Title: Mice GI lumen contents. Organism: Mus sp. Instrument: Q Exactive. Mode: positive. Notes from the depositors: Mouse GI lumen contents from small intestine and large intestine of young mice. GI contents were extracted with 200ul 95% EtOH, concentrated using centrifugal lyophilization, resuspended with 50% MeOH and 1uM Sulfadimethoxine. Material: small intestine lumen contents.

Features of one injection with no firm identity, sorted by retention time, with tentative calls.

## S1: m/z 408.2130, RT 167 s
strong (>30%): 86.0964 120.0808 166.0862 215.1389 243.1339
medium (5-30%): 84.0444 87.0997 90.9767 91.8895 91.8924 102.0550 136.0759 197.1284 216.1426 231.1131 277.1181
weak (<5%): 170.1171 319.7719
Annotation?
Tentatively Glu-Ile-Phe, CCC(C)C(NC(=O)C(N)CCC(=O)O)C(=O)NC(Cc1ccccc1)C(=O)O or a related isomer (C20H29N3O6, [M+H]+). Likely class: Polypeptides.
Candidates for C20H29N3O6 [M+H]+, with the chance of each: Glu-Leu-Phe, CC(C)CC(NC(=O)C(N)CCC(=O)O)C(=O)NC(Cc1ccccc1)C(=O)O (0.30); Glu-Ile-Phe, CCC(C)C(NC(=O)C(N)CCC(=O)O)C(=O)NC(Cc1ccccc1)C(=O)O (0.28); not listed (0.42)
Annotated peaks: 84.0444 C4H6NO+; 86.0964 C5H12N+; 102.0550 C4H8NO2+; 120.0808 C8H10N+; 136.0759 C8H10NO+; 166.0862 C9H12NO2+; 170.1171 C9H16NO2+; 197.1284 C10H17N2O2+; 215.1389 C10H19N2O3+ (loss of C10H11NO3); 231.1131 C13H15N2O2+ (loss of C7H15NO4); 243.1339 C11H19N2O4+ (loss of C9H11NO2); 277.1181 C14H17N2O4+ (loss of C6H13NO2)

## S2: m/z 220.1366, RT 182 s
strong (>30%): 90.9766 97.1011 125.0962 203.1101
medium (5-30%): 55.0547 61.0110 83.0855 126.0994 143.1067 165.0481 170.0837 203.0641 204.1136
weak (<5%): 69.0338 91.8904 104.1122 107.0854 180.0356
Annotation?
Composition C10H22NO2S+; not identified further.
Annotated peaks: 55.0547 C4H7+ (loss of C6H15NO2S); 61.0110 C2H5S+ (loss of C8H17NO2); 69.0338 C4H5O+ (loss of C6H17NOS); 83.0855 C6H11+ (loss of C4H11NO2S); 97.1011 C7H13+ (loss of C3H9NO2S); 107.0854 C8H11+ (loss of C2H11NO2S); 125.0962 C8H13O+ (loss of C2H9NOS); 143.1067 C8H15O2+ (loss of C2H7NS); 203.1101 C10H19O2S+ (loss of NH3)

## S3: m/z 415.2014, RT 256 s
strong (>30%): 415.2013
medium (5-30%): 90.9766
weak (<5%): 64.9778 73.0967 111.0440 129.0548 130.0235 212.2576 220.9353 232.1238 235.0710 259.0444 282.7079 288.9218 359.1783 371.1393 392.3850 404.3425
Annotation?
Low-mass fragments fit 129.0548 C6H9O3+, 111.0440 C6H7O2+.

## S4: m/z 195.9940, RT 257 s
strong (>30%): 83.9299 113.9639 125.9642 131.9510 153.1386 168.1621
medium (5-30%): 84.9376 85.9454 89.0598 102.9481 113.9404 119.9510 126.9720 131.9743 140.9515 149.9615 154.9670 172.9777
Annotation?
Likely inorganic or metal-containing ion.

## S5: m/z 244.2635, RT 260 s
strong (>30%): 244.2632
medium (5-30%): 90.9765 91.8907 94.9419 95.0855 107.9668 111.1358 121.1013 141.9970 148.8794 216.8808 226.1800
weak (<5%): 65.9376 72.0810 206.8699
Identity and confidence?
Tentative composition C15H34NO+. A better scan would help confirm this.

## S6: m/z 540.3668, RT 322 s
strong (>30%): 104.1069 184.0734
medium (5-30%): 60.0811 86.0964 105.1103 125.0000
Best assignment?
C26H55NO8P+; most likely C26H54NO8P as [M+H]+. No structure assigned. Likely class: Glycerophospholipids.
Annotated peaks: 60.0811 C3H10N+; 86.0964 C5H12N+; 104.1069 C5H14NO+; 125.0000 C2H6O4P+; 184.0734 C5H15NO4P+

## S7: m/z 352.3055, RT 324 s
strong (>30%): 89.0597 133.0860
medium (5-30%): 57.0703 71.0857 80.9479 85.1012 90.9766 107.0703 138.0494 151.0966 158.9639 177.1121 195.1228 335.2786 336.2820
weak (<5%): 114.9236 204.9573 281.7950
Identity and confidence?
Tentatively 2-[2-[2-(2-decoxyethoxy)ethoxy]ethoxy]ethanol, CCCCCCCCCCOCCOCCOCCOCCO or a related isomer (C18H38O5, [M+NH4]+). Likely class: Organooxygen compounds.
Candidates for C18H38O5 [M+NH4]+, with the chance of each: 2-[2-[2-(2-decoxyethoxy)ethoxy]ethoxy]ethanol, CCCCCCCCCCOCCOCCOCCOCCO (0.61); 2-[2-[2-[2-(8-methylnonoxy)ethoxy]ethoxy]ethoxy]ethanol, CC(C)CCCCCCCOCCOCCOCCOCCO (0.07); not listed (0.32)
Annotated peaks: 57.0703 C4H9+; 71.0857 C5H11+; 85.1012 C6H13+; 107.0703 C4H11O3+; 151.0966 C6H15O4+; 195.1228 C8H19O5+ (loss of C10H23N); 335.2786 C18H39O5+ (loss of NH3)

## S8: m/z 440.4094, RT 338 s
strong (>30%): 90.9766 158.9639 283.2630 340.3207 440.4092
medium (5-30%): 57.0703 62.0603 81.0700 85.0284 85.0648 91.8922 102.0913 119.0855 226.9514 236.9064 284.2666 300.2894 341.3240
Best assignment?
C27H54NO3+; most likely C27H53NO3 as [M+H]+. No structure assigned. A better scan would help confirm this.
Candidates for C27H53NO3 [M+H]+, with the chance of each: CCCCCCCCCCCCCCCC(=O)OCCN1C(C)(C)CC(O)CC1(C)C (in silico) (0.18); not listed (0.82)
Annotated peaks: 57.0703 C4H9+; 62.0603 C2H8NO+; 81.0700 C6H9+; 85.0284 C4H5O2+; 85.0648 C5H9O+; 102.0913 C5H12NO+; 119.0855 C9H11+; 283.2630 C18H35O2+ (loss of C9H19NO); 300.2894 C18H38NO2+ (loss of C9H16O); 340.3207 C21H42NO2+ (loss of C6H12O); 440.4092 precursor

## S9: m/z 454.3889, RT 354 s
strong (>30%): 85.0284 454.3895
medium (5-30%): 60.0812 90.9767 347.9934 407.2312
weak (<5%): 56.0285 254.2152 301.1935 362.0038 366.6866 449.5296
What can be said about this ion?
Composition C27H52NO4+; not identified further. Likely class: Fatty Acyls. A better scan would help confirm this.
Annotated peaks: 60.0812 C3H10N+; 85.0284 C4H5O2+; 454.3895 precursor

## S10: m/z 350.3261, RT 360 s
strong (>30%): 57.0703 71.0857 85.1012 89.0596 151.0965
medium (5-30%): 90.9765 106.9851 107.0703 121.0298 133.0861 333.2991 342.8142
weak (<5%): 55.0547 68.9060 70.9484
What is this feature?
Tentatively 2-[2-(2-tridecoxyethoxy)ethoxy]ethanol, CCCCCCCCCCCCCOCCOCCOCCO or a related isomer (C19H40O4, [M+NH4]+). Likely class: Organooxygen compounds.
Candidates for C19H40O4 [M+NH4]+, with the chance of each: 2-[2-(2-tridecoxyethoxy)ethoxy]ethanol, CCCCCCCCCCCCCOCCOCCOCCO (0.57); 2-[2-[2-(11-methyldodecoxy)ethoxy]ethoxy]ethanol, CC(C)CCCCCCCCCCOCCOCCOCCO (0.07); not listed (0.36)
Annotated peaks: 55.0547 C4H7+; 57.0703 C4H9+; 71.0857 C5H11+; 85.1012 C6H13+; 107.0703 C4H11O3+; 151.0965 C6H15O4+ (loss of C13H29N); 333.2991 C19H41O4+ (loss of NH3)

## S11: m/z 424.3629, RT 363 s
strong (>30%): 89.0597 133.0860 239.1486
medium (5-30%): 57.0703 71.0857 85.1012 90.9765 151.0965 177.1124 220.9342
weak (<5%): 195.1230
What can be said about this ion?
Tentatively Laureth-5, CCCCCCCCCCCCOCCOCCOCCOCCOCCO or a related isomer (C22H46O6, [M+NH4]+). Likely class: Organooxygen compounds.
Candidates for C22H46O6 [M+NH4]+, with the chance of each: Laureth-5, CCCCCCCCCCCCOCCOCCOCCOCCOCCO (0.57); CCCCCCCCCCC(C)OCCOCCOCCOCCOCCO (0.11); not listed (0.32)
Annotated peaks: 57.0703 C4H9+; 71.0857 C5H11+; 85.1012 C6H13+; 151.0965 C6H15O4+; 195.1230 C8H19O5+; 239.1486 C10H23O6+ (loss of C12H27N)

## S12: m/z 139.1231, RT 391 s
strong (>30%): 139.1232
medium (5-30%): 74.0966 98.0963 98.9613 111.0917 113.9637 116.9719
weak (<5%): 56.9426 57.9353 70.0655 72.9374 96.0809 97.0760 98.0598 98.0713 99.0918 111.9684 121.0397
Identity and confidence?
Tentative composition C8H15N2+. This spectrum alone may not be enough to confirm it.

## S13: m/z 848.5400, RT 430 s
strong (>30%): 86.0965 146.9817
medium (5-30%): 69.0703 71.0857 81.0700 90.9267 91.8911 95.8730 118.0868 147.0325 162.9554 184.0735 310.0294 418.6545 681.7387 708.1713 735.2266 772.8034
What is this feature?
Low-mass fragments fit 118.0868 C5H12NO2+, 86.0965 C5H12N+, 81.0700 C6H9+, 71.0857 C5H11+, 69.0703 C5H9+.

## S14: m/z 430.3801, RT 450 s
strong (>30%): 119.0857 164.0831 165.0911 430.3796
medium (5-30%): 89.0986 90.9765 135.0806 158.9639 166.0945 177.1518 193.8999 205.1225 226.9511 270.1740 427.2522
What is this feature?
Low-mass fragments fit 135.0806 C9H11O+, 119.0857 C9H11+. Candidate ion formulas, none certain: C26H53ClNO+ (score 0.09, explains 60%).

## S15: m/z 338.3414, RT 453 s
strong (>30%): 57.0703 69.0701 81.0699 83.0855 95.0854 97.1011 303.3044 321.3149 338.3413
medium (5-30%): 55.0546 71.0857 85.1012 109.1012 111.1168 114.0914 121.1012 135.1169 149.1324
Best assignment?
C22H44NO+; most likely C22H43NO as [M+H]+. No structure assigned. Likely class: Fatty Acyls.
Annotated peaks: 55.0546 C4H7+; 57.0703 C4H9+; 69.0701 C5H9+; 71.0857 C5H11+; 81.0699 C6H9+; 83.0855 C6H11+; 85.1012 C6H13+; 95.0854 C7H11+; 97.1011 C7H13+; 109.1012 C8H13+; 111.1168 C8H15+; 114.0914 C6H12NO+; 121.1012 C9H13+; 135.1169 C10H15+; 149.1324 C11H17+ (loss of C11H27NO); 303.3044 C22H39+ (loss of H2O + NH3); 321.3149 C22H41O+ (loss of NH3); 338.3413 precursor

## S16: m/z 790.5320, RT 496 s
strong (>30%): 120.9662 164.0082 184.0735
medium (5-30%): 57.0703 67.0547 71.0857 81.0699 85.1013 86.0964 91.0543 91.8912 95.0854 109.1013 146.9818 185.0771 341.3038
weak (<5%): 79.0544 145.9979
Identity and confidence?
Tentative composition C43H78NNaO8P+. Likely class: Glycerophospholipids.
Annotated peaks: 57.0703 C4H9+; 67.0547 C5H7+; 71.0857 C5H11+; 79.0544 C6H7+; 81.0699 C6H9+; 85.1013 C6H13+; 86.0964 C5H12N+; 91.0543 C7H7+; 95.0854 C7H11+; 109.1013 C8H13+; 145.9979 C2H6NNaO3P+; 146.9818 C2H5NaO4P+; 164.0082 C2H8NNaO4P+; 341.3038 C21H41O3+

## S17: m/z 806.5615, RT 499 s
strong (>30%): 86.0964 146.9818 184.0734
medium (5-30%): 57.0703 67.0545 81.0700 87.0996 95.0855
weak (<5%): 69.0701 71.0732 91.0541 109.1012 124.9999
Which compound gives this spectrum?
Low-mass fragments fit 95.0855 C7H11+, 86.0964 C5H12N+, 81.0700 C6H9+, 67.0545 C5H7+, 57.0703 C4H9+.

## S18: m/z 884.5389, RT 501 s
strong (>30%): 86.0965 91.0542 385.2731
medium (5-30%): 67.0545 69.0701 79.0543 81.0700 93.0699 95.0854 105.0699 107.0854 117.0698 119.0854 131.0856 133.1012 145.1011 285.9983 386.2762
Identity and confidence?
Low-mass fragments fit 145.1011 C11H13+, 133.1012 C10H13+, 131.0856 C10H11+, 119.0854 C9H11+, 117.0698 C9H9+, 107.0854 C8H11+, 105.0699 C8H9+, 95.0854 C7H11+, 93.0699 C7H9+, 91.0542 C7H7+, 86.0965 C5H12N+, 81.0700 C6H9+, 79.0543 C6H7+, 69.0701 C5H9+, 67.0545 C5H7+. Possible markers: 91.0542 (benzyl or tropylium).

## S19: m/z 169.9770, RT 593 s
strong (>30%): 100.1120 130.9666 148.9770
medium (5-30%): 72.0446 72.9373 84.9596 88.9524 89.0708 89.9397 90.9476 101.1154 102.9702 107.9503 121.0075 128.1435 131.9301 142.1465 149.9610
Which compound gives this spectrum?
Probably not a sample metabolite as such: iron adduct ion, FeC4H6N2O2+.
